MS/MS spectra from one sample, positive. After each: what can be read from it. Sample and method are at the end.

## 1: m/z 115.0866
- intense (over 40%): 42.0330 [C2H4N+] / 74.0592 [C3H8NO+] / 115.0850 [C5H11N2O+ (precursor)]
- faint (up to 10%): 56.0498 / 74.1001
Annotation?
Tentative composition C5H11N2O+. This scan alone may not settle the call. tR 13.3 min.

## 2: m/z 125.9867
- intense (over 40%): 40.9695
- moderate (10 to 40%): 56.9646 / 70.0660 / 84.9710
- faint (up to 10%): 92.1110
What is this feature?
Likely inorganic or metal-containing ion. This scan alone may not settle the call. tR 13.4 min.

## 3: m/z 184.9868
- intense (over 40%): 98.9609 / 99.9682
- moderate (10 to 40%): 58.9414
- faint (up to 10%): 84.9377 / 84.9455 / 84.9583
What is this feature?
Likely inorganic or metal-containing ion. tR 13.4 min.

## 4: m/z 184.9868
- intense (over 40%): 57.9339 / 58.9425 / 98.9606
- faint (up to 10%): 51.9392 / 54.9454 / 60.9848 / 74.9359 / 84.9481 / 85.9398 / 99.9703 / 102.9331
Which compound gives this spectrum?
Likely inorganic or metal-containing ion. tR 13.4 min.

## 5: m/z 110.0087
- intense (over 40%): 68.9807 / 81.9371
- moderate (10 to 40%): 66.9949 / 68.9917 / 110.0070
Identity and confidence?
Likely inorganic or metal-containing ion. This scan alone may not settle the call. tR 13.4 min.

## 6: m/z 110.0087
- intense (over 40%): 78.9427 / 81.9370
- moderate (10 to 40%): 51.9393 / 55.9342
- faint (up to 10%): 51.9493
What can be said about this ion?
Likely inorganic or metal-containing ion. This scan alone may not settle the call. tR 13.4 min.

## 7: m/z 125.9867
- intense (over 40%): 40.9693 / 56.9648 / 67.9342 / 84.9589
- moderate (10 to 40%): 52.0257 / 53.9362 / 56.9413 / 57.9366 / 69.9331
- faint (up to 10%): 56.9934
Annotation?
Likely inorganic or metal-containing ion. tR 13.4 min.

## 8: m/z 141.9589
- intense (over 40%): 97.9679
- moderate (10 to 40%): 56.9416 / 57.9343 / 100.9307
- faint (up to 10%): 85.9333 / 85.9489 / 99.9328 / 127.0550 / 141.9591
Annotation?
Likely inorganic or metal-containing ion. tR 13.4 min.

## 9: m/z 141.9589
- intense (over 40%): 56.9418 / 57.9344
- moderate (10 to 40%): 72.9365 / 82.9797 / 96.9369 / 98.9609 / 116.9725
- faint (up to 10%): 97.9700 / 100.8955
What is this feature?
Likely inorganic or metal-containing ion. This scan alone may not settle the call. tR 13.4 min.

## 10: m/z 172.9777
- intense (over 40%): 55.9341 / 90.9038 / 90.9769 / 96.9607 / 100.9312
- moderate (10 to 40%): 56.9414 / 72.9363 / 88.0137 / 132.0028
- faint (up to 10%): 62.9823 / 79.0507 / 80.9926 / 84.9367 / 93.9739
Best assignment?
Likely inorganic or metal-containing ion. tR 13.4 min.

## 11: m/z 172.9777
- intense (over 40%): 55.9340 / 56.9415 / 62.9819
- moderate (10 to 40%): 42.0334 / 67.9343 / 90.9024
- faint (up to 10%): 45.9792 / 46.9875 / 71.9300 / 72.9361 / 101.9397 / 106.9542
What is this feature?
Likely inorganic or metal-containing ion. tR 13.4 min.

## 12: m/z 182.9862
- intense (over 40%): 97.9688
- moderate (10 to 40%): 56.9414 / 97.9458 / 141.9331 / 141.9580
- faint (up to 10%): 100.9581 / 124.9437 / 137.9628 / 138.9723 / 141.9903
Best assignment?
Likely inorganic or metal-containing ion. tR 13.4 min.

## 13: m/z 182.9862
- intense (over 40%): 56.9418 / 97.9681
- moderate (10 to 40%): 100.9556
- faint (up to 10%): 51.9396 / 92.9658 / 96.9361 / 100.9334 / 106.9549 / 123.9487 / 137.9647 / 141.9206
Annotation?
Reads as iron adduct ion (FeC5H7N2O2+). tR 13.4 min.

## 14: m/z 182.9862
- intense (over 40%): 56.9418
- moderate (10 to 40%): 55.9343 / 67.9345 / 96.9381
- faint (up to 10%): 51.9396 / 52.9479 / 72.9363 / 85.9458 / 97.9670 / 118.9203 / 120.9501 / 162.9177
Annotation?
Likely inorganic or metal-containing ion. tR 13.4 min.

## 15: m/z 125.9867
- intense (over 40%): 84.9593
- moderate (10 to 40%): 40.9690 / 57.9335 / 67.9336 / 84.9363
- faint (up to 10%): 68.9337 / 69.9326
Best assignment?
Likely inorganic or metal-containing ion. This scan alone may not settle the call. tR 13.4 min.

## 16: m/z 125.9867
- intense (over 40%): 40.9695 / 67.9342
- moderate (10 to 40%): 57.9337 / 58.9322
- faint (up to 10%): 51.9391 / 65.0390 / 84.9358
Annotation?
Likely inorganic or metal-containing ion. tR 13.4 min.

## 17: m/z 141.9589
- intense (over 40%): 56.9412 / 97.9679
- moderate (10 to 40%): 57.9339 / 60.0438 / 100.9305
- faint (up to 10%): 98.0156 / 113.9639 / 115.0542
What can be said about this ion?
Likely inorganic or metal-containing ion. tR 13.4 min.

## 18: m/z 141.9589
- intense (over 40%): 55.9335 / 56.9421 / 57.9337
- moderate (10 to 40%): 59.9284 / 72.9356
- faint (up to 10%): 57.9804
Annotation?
Likely inorganic or metal-containing ion. tR 13.4 min.

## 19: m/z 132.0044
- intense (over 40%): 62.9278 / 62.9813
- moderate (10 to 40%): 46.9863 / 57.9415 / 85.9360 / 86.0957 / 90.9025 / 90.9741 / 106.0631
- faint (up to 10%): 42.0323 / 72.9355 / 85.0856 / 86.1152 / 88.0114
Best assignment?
Likely inorganic or metal-containing ion. tR 13.4 min.

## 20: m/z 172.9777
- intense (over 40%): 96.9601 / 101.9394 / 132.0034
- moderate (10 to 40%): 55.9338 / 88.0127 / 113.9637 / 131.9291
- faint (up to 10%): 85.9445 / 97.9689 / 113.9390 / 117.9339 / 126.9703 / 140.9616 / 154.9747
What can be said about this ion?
Likely inorganic or metal-containing ion. tR 13.4 min.

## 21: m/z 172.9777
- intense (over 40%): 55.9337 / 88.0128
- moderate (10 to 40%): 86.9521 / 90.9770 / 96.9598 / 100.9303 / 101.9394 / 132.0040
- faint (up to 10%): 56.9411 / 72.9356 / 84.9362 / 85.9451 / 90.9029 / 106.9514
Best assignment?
Likely inorganic or metal-containing ion. tR 13.4 min.

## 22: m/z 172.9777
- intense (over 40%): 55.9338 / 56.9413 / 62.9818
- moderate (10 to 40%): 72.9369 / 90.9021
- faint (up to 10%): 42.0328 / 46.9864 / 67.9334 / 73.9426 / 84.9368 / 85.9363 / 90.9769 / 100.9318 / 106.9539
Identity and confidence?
Likely inorganic or metal-containing ion. tR 13.4 min.

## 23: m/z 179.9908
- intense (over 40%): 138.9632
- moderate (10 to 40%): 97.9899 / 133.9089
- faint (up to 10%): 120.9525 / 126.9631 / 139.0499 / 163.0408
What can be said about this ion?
Likely inorganic or metal-containing ion. tR 13.5 min.

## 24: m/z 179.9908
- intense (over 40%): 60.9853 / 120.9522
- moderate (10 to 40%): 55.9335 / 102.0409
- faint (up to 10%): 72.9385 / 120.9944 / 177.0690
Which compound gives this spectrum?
Likely inorganic or metal-containing ion. tR 13.5 min.

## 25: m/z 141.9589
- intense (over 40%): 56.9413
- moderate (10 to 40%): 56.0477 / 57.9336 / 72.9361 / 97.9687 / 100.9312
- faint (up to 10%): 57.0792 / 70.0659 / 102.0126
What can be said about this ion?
Likely inorganic or metal-containing ion. tR 13.5 min.

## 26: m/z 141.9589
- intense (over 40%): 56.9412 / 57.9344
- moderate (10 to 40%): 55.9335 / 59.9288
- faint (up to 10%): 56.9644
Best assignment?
Likely inorganic or metal-containing ion. tR 13.5 min.

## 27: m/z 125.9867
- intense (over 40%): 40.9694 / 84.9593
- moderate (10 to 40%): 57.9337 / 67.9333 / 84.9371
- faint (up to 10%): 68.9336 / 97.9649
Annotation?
Likely inorganic or metal-containing ion. This scan alone may not settle the call. tR 13.5 min.

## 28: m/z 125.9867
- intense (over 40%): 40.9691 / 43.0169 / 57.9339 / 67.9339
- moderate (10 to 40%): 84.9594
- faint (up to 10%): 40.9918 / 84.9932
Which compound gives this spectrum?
Likely inorganic or metal-containing ion. tR 13.5 min.

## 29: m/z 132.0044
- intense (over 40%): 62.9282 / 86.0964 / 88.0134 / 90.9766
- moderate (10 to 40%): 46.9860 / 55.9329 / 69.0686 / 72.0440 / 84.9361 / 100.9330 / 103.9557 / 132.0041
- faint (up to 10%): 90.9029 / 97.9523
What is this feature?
Likely inorganic or metal-containing ion. This scan alone may not settle the call. tR 13.5 min.

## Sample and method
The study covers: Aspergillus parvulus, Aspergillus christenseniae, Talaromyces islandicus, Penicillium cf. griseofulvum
Mass spectrometer: 6545 Q-TOF LC/MS
Study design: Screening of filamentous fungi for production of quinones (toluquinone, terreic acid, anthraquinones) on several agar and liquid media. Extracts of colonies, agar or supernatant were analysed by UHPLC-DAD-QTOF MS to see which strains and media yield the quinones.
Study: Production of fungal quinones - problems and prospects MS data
